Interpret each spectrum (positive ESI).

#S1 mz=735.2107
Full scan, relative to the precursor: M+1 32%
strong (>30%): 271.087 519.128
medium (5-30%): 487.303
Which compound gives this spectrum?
Candidate ion formulas, none certain: C30H43N2O15S2+ (100% of fragment height). Elutes at 58.9 min. Collision energy 35.

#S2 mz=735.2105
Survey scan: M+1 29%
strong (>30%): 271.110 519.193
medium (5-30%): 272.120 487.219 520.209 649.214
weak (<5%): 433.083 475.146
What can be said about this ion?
Candidate ion formulas, none certain: C32H40NaO18+ (86% of fragment height). The first would be C32H40O18 as [M+Na]+. Elutes at 58.2 min. Collision energy 35.

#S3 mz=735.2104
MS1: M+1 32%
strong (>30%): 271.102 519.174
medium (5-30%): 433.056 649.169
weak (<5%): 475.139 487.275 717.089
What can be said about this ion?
Candidate ion formulas, none certain: C30H43N2O15S2+ (94% of fragment height). Elutes at 58.1 min. Collision energy 35.

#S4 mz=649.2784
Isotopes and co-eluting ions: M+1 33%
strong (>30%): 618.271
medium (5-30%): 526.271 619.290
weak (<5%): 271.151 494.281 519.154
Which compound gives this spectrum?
Candidate ion formulas, none certain: C34H42N4O7P+ (73% of fragment height). Elutes at 60.0 min. Collision energy 35.

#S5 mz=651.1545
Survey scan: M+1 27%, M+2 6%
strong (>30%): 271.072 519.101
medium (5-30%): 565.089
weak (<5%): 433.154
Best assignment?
Candidate ion formulas, none certain: C21H37N2O17P2+ (85% of fragment height). Elutes at 58.6 min. Collision energy 35.

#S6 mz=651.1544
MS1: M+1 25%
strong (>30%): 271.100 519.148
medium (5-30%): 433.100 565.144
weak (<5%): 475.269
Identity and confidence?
Candidate ion formulas, none certain: C21H37N2O17P2+ (82% of fragment height). Elutes at 58.6 min. Collision energy 35.

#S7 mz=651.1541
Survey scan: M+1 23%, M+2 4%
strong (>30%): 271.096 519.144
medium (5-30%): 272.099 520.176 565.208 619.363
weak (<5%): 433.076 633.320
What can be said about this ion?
Candidate ion formulas, none certain: C21H37N2O17P2+ (78% of fragment height). Elutes at 60.9 min. Collision energy 35.

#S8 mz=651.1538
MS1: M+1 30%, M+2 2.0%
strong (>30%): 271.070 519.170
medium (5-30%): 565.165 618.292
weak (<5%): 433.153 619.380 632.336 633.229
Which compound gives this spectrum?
Candidate ion formulas, none certain: C23H32N4O16P+ (68% of fragment height). Elutes at 60.9 min. Collision energy 35.

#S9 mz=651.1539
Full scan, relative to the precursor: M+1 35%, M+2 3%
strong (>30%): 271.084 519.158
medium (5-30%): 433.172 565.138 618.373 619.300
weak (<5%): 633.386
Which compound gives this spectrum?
Candidate ion formulas, none certain: C23H32N4O16P+ (63% of fragment height). Elutes at 61.1 min. Collision energy 35.

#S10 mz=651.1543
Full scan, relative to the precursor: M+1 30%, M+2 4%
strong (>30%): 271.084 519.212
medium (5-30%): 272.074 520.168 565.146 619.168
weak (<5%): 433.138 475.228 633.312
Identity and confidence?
Composition C29H31O17+; not identified further. This scan alone may not settle the call. Elutes at 61.6 min. Collision energy 35.

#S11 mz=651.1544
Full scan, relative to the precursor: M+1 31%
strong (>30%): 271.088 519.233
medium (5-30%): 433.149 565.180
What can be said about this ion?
Composition C29H31O17+; not identified further. This scan alone may not settle the call. Some main peaks are unassigned, so the spectrum may be mixed. Elutes at 58.4 min. Collision energy 35.

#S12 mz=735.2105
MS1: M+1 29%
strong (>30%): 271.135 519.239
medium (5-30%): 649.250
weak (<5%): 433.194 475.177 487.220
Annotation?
Candidate ion formulas, none certain: C45H33F2N2O4S+ (92% of fragment height); C42H34F3N2O5S+ (92% of fragment height). Elutes at 58.2 min. Collision energy 35.

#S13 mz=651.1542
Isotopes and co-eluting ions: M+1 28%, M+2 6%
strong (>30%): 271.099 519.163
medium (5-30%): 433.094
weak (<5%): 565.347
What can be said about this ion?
Composition C29H31O17+; not identified further. This scan alone may not settle the call. Elutes at 58.5 min. Collision energy 35.

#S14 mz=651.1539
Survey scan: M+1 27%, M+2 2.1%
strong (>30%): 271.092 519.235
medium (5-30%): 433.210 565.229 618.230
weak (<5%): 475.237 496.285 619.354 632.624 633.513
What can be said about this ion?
Composition C29H31O17+; not identified further. This scan alone may not settle the call. Some main peaks are unassigned, so the spectrum may be mixed. Elutes at 61.6 min. Collision energy 35.

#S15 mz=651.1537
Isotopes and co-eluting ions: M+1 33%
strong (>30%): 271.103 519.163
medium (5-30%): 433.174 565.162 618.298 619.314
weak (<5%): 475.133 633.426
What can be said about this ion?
Candidate ion formulas, none certain: C23H32N4O16P+ (66% of fragment height). Elutes at 61.3 min. Collision energy 35.

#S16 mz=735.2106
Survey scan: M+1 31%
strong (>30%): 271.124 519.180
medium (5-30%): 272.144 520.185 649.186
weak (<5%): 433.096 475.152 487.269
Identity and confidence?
Candidate ion formulas, none certain: C30H43N2O15S2+ (94% of fragment height). Elutes at 58.3 min. Collision energy 35.

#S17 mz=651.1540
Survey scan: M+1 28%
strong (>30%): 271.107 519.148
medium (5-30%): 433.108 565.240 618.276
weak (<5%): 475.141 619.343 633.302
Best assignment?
Candidate ion formulas, none certain: C23H32N4O16P+ (62% of fragment height). Elutes at 61.3 min. Collision energy 35.

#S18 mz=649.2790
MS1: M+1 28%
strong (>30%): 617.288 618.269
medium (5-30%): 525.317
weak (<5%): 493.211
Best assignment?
Not annotated. Elutes at 60.1 min. Collision energy 35.

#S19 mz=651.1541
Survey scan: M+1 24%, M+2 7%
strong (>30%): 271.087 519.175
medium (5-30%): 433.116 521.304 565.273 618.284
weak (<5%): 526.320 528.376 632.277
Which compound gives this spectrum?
Candidate ion formulas, none certain: C21H37N2O17P2+ (53% of fragment height). Elutes at 59.5 min. Collision energy 35.

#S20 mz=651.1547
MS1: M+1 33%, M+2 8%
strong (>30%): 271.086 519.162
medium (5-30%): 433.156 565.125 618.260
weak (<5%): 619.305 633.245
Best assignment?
Candidate ion formulas, none certain: C23H32N4O16P+ (64% of fragment height). Elutes at 59.7 min. Collision energy 35.

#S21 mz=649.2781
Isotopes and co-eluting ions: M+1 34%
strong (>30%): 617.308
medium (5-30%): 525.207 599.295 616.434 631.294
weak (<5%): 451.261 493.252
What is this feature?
No annotation. Elutes at 60.8 min. Collision energy 35.

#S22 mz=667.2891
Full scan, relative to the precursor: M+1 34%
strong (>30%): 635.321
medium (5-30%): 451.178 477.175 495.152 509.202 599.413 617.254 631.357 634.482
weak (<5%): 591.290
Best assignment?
Candidate ion formulas, none certain: C39H41F2N4O2S+ (70% of fragment height). Elutes at 58.1 min. Collision energy 35.

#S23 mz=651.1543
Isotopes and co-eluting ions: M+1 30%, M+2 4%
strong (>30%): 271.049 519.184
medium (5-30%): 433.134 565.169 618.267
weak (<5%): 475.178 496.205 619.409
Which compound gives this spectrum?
Composition C29H31O17+; not identified further. This scan alone may not settle the call. Some main peaks are unassigned, so the spectrum may be mixed. Elutes at 61.6 min. Collision energy 35.

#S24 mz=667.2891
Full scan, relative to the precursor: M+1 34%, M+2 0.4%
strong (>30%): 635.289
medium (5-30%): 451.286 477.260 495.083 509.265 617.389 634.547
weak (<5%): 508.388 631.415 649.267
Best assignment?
Candidate ion formulas, none certain: C36H42F3N4O3S+ (47% of fragment height). Elutes at 58.3 min. Collision energy 35.

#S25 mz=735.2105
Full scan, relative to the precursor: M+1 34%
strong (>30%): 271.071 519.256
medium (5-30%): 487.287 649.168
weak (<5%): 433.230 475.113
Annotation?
Candidate ion formulas, none certain: C30H43N2O15S2+ (96% of fragment height). Elutes at 58.3 min. Collision energy 35.

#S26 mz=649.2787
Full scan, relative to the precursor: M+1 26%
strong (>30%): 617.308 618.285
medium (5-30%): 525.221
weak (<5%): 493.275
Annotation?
Candidate ion formulas, none certain: C39H39F2N4OS+ (84% of fragment height); C36H40F3N4O2S+ (84% of fragment height). Elutes at 60.1 min. Collision energy 35.

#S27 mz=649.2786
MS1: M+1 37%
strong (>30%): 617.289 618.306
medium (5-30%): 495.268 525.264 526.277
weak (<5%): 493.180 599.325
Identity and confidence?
Candidate ion formulas, none certain: C34H42N4O7P+ (82% of fragment height). Elutes at 59.3 min. Collision energy 35.

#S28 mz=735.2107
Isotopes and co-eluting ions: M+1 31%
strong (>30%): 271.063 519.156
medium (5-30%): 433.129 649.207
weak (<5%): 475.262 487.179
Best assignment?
Candidate ion formulas, none certain: C28H40N4O17P+ (95% of fragment height). Elutes at 58.0 min. Collision energy 35.

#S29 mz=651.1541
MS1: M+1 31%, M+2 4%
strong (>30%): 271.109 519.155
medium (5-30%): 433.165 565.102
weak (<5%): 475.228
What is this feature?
Composition C29H31O17+; not identified further. This scan alone may not settle the call. Some main peaks are unassigned, so the spectrum may be mixed. Elutes at 58.4 min. Collision energy 35.

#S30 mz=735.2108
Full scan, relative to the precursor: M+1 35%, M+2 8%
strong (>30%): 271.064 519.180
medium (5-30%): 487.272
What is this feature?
Candidate ion formulas, none certain: C28H40N4O17P+ (91% of fragment height). Elutes at 59.0 min. Collision energy 35.

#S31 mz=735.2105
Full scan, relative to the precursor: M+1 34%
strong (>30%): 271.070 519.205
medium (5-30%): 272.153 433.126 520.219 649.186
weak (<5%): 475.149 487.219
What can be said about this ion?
Candidate ion formulas, none certain: C45H32N2NaO7+ (94% of fragment height). Elutes at 58.3 min. Collision energy 35.

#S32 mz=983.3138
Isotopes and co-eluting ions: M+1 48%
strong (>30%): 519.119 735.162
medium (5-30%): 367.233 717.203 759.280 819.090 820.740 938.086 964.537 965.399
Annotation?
Ion formula probably C46H56NaO22+. Elutes at 59.4 min. Collision energy 35.

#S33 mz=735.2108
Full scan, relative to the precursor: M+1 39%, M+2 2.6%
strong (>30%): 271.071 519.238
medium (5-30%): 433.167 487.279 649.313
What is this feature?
Candidate ion formulas, none certain: C30H43N2O15S2+ (83% of fragment height). Elutes at 58.6 min. Collision energy 35.

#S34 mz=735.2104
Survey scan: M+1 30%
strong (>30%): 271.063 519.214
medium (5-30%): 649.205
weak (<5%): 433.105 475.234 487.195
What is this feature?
Candidate ion formulas, none certain: C30H43N2O15S2+ (96% of fragment height). Elutes at 58.2 min. Collision energy 35.

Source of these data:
Listed for the study as a whole: Petroselinum crispum, blank sample
Mass spectrometer: LTQ-FT (Thermo Fisher Scientific)
Run details: organism: Petroselinum crispum; tissue: shoot; cultivar: Paramount; treatment: cultivation shelf grown, 15N labeled
Dataset: LC-MS analysis of parsley
Repository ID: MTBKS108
